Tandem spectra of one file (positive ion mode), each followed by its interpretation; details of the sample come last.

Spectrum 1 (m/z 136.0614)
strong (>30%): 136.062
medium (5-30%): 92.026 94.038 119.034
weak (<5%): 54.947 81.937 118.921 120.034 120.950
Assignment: Best ion formula, uncertain: C5H6N5+. Observed at 232 s.

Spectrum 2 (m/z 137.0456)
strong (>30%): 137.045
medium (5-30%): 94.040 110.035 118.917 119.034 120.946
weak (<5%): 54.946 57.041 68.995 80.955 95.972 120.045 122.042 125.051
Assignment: Ion C5H5N4O+, likely [M+H]+ of C5H4N4O; structure open. Observed at 261 s.

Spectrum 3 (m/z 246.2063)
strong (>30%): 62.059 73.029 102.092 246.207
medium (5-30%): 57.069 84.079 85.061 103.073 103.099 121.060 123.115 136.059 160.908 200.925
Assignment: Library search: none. No confident formula. By mass alone: 73.029 C3H5O2+, 62.059 C2H8NO+, 57.069 C4H9+. Observed at 323 s.

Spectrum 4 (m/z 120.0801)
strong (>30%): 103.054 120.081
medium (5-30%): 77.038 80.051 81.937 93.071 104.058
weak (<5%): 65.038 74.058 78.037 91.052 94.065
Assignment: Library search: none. No confident formula. Precursor loses NH3 to 103.054. By mass alone: 103.054 C8H7+, 93.071 C7H9+, 77.038 C6H5+, 65.038 C5H5+. Observed at 340 s.

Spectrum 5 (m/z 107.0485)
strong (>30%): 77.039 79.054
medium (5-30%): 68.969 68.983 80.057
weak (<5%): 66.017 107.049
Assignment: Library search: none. No confident formula. Precursor loses CO to 79.054. By mass alone: 79.054 C6H7+, 77.039 C6H5+. Observed at 344 s.

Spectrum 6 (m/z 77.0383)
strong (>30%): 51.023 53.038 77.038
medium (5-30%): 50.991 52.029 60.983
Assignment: Best ion formula, uncertain: C6H5+. May be an in-source fragment. Observed at 345 s.

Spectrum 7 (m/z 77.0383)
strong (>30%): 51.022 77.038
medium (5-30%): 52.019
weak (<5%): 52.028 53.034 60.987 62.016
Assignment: Best ion formula, uncertain: C6H5+. May be an in-source fragment. (p = 0.86). Observed at 346 s.
Assigned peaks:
- 51.022 C4H3+ (loss of C2H2)
- 77.038 C6H5+ (precursor)

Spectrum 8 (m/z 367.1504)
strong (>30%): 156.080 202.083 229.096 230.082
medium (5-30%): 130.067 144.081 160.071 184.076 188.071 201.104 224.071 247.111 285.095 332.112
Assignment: [M+H]+ of C17H22N2O7; probably 1-beta-D-Glucopyranosyl-L-tryptophan, NC(Cc1cn(C2OC(CO)C(O)C(O)C2O)c2ccccc12)C(=O)O or a near isomer. (p = 0.72). Observed at 351 s.
Ranked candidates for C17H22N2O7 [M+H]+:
- Tryptophan 2-C-mannoside, NC(Cc1c(C2OC(CO)C(O)C(O)C2O)[nH]c2ccccc12)C(=O)O (0.30)
- O=C(O)C1Cc2c([nH]c3ccccc23)C(C(O)C(O)C(O)C(O)CO)N1 (0.12)
- 1-beta-D-Glucopyranosyl-L-tryptophan, NC(Cc1cn(C2OC(CO)C(O)C(O)C2O)c2ccccc12)C(=O)O (0.10)
- something else (0.48)
Assigned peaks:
- 144.081 C10H10N+
- 156.080 C11H10N+
- 184.076 C12H10NO+
- 188.071 C11H10NO2+
- 224.071 C14H10NO2+
- 229.096 C13H13N2O2+
- 230.082 C13H12NO3+
- 332.112 C17H18NO6+ (loss of H2O + NH3)

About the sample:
Organism listed for the study: Homo sapiens
MS platform: 6545 Q-TOF LC/MS
Project: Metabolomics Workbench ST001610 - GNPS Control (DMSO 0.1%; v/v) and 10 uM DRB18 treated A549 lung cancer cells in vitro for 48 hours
